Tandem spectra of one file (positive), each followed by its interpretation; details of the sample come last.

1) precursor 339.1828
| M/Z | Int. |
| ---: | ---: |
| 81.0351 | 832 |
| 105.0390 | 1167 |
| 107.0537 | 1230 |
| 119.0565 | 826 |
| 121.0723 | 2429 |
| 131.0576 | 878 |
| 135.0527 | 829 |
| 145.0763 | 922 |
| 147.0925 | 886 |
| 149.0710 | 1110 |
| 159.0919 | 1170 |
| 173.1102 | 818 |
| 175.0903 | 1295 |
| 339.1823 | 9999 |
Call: Small ions: 145.0763 C9H9N2+. No formula scored well. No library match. Retention 268 s.

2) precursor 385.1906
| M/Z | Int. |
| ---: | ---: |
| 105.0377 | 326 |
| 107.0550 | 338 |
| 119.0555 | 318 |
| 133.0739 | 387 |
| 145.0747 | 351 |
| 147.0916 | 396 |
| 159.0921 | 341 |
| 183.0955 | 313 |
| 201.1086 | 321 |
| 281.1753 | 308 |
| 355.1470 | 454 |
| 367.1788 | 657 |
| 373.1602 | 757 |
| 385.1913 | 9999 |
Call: Neutral losses: H2O to 367.1788. No formula scored well. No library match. Retention 271 s.

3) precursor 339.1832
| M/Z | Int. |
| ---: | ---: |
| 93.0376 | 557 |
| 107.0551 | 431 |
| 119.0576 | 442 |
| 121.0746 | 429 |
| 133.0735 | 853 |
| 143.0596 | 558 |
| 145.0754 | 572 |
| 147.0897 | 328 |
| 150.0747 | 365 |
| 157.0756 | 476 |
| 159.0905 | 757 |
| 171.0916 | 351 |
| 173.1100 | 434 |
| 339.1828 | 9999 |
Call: Small ions: 171.0916 C11H11N2+. No formula scored well. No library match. Retention 275 s.

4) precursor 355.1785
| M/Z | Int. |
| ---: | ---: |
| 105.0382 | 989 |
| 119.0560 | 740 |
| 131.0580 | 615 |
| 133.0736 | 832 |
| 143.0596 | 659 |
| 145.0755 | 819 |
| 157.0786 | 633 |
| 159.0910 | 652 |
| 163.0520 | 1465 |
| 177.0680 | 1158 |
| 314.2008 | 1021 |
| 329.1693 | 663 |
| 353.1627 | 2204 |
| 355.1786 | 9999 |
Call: Small ions: 145.0755 C9H9N2+. Formula candidates: C17H28N2O4P+ (score 0.13, explains 45%). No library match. Retention 277 s.

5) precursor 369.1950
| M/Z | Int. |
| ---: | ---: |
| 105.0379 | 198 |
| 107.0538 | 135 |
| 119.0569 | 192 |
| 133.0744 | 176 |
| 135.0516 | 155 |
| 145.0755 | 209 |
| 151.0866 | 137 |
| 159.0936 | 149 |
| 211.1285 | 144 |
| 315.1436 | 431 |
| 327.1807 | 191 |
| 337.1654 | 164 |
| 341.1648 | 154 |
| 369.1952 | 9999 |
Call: Small ions: 151.0866 C8H11N2O+, 145.0755 C9H9N2+. No formula scored well. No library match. Retention 278 s.

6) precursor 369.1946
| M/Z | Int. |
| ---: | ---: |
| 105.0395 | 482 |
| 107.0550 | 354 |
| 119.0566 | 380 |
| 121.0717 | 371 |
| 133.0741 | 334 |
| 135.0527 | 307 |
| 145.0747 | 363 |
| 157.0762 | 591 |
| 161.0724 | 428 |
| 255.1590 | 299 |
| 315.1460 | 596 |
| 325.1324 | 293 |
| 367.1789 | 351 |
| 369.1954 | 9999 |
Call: No formula scored well. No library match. Retention 279 s.

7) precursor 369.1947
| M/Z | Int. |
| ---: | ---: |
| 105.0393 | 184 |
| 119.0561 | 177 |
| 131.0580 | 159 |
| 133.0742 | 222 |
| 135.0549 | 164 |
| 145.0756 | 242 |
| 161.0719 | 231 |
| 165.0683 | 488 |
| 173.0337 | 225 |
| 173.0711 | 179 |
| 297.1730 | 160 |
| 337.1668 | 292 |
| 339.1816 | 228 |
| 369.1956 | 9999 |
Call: Neutral losses: CH4O to 337.1668. Small ions: 145.0756 C9H9N2+. No formula scored well. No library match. Retention 281 s.

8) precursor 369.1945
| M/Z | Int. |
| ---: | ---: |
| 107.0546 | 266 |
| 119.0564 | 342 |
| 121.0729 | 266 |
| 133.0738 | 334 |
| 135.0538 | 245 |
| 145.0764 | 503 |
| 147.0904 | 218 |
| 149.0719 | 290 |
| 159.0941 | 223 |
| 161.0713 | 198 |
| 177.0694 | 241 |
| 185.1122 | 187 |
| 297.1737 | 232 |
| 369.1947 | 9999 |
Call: Small ions: 145.0764 C9H9N2+. No formula scored well. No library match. Retention 283 s.

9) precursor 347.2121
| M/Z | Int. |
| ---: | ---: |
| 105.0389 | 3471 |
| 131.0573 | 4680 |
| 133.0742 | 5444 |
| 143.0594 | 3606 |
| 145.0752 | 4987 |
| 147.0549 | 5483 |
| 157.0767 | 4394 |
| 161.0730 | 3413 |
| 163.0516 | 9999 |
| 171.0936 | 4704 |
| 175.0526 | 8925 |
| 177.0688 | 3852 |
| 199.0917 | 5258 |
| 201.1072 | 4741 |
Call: No formula scored well. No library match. Retention 285 s.

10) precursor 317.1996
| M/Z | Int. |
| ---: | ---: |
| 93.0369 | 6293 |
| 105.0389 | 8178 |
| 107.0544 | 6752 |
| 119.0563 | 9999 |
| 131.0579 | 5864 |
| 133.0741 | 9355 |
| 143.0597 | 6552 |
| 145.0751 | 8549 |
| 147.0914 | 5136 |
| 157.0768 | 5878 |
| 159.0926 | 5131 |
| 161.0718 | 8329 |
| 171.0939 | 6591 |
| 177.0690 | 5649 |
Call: No formula scored well. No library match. Retention 290 s.

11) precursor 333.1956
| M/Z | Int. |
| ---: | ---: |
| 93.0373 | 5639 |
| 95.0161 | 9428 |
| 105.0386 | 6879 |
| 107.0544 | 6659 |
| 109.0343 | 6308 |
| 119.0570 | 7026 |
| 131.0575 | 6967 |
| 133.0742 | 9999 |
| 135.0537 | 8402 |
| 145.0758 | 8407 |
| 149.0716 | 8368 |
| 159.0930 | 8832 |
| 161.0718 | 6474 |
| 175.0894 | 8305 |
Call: Small ions: 145.0758 C9H9N2+. No formula scored well. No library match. Retention 291 s.

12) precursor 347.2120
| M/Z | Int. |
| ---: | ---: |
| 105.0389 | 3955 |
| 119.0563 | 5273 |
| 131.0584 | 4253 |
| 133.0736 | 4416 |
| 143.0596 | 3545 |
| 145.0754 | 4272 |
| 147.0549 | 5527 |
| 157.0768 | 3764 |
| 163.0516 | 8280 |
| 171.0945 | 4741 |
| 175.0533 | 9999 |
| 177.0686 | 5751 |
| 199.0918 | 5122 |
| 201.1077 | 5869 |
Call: Small ions: 147.0549 C8H7N2O+, 145.0754 C9H9N2+. No formula scored well. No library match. Retention 292 s.

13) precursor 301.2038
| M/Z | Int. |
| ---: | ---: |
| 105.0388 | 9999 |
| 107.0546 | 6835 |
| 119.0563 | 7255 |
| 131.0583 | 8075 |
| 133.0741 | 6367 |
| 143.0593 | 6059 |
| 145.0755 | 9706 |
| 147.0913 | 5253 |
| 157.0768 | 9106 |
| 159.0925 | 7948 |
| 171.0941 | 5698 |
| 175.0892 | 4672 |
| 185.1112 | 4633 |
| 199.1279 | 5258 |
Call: No formula scored well. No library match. Retention 294 s.

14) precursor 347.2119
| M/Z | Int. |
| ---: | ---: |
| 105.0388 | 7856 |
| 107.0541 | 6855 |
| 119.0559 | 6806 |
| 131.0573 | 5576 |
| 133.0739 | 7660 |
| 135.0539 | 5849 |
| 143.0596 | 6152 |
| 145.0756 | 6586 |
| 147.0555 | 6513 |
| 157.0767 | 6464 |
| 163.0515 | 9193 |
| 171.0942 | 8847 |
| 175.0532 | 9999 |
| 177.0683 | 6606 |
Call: Small ions: 145.0756 C9H9N2+. No formula scored well. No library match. Retention 294 s.

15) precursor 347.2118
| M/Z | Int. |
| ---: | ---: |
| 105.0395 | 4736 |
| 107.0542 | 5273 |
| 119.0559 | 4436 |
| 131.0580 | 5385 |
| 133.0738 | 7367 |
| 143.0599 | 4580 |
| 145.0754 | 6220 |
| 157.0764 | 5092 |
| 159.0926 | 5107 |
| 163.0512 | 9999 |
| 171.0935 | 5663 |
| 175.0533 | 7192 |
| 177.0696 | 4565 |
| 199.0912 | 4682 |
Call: No formula scored well. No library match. Retention 296 s.

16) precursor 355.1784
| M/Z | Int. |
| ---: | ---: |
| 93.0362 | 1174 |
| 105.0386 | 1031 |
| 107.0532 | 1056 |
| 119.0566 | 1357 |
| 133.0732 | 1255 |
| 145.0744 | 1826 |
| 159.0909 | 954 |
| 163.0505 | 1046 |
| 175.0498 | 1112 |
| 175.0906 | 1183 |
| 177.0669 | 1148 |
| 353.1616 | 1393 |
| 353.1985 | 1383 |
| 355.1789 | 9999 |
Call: No formula scored well. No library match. Retention 296 s.

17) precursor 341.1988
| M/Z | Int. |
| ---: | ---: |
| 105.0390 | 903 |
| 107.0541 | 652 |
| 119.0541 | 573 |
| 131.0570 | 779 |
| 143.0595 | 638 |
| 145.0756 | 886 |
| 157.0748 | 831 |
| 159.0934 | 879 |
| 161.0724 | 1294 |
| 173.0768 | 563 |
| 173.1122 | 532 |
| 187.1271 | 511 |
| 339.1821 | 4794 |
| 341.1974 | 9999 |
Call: Small ions: 145.0756 C9H9N2+. No formula scored well. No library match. Retention 297 s.

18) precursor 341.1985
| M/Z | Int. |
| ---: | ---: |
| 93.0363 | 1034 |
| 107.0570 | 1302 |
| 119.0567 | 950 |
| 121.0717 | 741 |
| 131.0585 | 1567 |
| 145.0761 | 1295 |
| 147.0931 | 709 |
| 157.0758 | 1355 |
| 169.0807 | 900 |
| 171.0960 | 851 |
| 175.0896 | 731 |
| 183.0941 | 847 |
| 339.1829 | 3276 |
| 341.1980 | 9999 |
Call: Small ions: 145.0761 C9H9N2+. No formula scored well. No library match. Retention 299 s.

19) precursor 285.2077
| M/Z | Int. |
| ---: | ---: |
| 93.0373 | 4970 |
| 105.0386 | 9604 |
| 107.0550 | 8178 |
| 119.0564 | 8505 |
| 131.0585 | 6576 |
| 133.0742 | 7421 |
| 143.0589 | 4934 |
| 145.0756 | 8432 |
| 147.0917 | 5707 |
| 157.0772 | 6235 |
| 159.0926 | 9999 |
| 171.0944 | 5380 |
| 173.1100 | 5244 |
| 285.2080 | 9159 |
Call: Small ions: 145.0756 C9H9N2+. No formula scored well. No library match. Retention 299 s.

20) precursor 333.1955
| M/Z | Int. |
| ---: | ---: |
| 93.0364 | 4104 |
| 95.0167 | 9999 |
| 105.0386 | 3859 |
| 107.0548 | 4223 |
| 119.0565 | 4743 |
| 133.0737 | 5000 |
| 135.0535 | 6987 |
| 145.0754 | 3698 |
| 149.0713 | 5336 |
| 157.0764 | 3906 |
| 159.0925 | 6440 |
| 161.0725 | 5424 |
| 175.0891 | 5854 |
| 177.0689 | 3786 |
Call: Small ions: 145.0754 C9H9N2+. No formula scored well. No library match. Retention 300 s.

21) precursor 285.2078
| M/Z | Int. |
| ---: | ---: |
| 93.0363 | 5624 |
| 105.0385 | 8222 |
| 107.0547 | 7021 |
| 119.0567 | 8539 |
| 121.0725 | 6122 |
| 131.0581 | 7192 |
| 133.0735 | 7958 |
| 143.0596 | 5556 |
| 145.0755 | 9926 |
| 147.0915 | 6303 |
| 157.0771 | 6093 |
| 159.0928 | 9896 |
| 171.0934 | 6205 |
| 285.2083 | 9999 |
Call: Small ions: 145.0755 C9H9N2+. No formula scored well. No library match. Retention 300 s.

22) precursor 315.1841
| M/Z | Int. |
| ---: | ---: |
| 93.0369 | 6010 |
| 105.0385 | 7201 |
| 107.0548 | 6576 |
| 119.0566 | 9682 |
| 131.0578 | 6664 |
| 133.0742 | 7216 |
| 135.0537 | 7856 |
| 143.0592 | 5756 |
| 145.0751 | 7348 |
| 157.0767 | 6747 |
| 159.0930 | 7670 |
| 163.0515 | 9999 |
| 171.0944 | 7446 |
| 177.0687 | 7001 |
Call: No formula scored well. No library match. Retention 301 s.

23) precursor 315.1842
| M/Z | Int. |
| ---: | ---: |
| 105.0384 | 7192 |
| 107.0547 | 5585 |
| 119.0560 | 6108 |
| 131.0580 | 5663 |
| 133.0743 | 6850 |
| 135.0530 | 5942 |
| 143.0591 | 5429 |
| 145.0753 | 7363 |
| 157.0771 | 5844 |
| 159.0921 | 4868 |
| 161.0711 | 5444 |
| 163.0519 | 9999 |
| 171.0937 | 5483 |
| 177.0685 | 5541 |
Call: No formula scored well. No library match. Retention 302 s.

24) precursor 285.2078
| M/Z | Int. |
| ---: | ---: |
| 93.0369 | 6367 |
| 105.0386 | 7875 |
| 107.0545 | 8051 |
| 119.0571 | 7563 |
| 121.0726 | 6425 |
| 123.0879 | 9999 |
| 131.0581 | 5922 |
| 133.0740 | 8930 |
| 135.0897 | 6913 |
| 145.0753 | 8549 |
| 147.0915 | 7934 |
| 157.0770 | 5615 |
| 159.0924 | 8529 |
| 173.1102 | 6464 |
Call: No formula scored well. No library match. Retention 302 s.

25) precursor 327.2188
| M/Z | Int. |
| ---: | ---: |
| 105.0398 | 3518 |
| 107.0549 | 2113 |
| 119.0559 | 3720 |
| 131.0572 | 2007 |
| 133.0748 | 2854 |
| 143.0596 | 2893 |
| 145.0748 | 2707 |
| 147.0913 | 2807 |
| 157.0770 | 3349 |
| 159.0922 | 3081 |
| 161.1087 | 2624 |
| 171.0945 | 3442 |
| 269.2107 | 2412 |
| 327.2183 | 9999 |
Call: No formula scored well. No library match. Retention 304 s.

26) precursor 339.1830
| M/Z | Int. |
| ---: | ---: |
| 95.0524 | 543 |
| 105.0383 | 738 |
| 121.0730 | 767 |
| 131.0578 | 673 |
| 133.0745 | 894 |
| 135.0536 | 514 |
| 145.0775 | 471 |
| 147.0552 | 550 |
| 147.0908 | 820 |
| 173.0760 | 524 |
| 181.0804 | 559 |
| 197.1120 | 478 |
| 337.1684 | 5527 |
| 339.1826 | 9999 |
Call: No formula scored well. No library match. Retention 305 s.

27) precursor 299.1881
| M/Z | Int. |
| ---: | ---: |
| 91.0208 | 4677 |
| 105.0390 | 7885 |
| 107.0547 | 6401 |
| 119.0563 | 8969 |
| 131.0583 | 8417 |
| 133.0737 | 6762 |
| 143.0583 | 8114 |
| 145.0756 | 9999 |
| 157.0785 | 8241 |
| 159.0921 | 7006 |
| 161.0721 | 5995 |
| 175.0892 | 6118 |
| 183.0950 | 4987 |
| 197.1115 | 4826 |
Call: Small ions: 145.0756 C9H9N2+. No formula scored well. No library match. Retention 305 s.

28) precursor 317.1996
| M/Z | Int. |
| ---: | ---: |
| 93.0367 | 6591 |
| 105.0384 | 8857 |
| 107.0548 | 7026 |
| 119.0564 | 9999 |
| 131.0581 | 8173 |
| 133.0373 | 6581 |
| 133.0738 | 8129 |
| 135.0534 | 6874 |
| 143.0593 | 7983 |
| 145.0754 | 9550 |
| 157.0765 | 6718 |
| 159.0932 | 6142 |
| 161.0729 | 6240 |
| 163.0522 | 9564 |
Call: No formula scored well. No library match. Retention 306 s.

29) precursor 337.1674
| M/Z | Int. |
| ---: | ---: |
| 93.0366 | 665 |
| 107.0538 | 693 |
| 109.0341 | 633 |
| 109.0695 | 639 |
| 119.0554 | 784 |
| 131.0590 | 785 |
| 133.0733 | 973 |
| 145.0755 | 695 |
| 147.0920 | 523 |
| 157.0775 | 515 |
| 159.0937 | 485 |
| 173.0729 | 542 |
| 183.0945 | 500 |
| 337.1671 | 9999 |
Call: Small ions: 145.0755 C9H9N2+. No formula scored well. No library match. Retention 307 s.

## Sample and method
Species: Sarcophyton glaucum
Instrument: maXis
Method: C18 reverse phase, ESI positive, maXis
Strain: S. glaucum clade D
Latitude and longitude as deposited: 7.54 N, 134.47 E
Material: soft coral crude extract
Extract: dichloromethane-methanol (1:1)
Setting: West Channel
Data set: Sarcophyton coral samples from Palau
Keywords: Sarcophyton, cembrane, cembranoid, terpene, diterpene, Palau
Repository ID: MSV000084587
